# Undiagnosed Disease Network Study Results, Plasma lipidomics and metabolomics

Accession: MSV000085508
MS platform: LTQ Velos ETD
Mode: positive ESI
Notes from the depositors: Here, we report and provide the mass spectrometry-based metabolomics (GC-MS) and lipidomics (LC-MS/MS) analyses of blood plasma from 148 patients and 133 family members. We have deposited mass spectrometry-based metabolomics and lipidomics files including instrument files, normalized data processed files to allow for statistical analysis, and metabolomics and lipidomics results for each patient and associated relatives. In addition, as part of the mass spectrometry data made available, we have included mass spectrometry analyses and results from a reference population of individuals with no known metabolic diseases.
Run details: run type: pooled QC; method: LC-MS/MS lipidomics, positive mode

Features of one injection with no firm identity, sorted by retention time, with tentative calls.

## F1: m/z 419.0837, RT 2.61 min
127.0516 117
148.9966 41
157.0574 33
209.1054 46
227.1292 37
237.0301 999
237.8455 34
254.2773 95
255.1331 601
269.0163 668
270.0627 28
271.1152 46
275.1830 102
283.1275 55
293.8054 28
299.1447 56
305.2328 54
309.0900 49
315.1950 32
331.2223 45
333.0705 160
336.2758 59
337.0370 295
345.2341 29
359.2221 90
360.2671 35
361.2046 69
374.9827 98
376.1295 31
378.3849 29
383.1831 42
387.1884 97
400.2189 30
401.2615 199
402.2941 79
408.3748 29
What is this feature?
Formula candidates: C15H20N2O10P+ (46% of fragment height). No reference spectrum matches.

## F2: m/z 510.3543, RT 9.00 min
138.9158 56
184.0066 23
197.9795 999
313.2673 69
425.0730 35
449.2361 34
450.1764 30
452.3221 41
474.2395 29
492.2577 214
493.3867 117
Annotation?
Tentative composition C25H53NO7P+.

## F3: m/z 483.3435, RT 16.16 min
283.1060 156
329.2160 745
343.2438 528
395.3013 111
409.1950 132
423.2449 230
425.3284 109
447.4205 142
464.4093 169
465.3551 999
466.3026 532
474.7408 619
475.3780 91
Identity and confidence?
Tentative composition C29H48NaO4+. Another ion of the same compound would help confirm this.

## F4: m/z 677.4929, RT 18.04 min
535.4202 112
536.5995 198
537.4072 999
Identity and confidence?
Tentative composition C36H71NO8P+. What was isolated is the M+1 isotope of that ion.
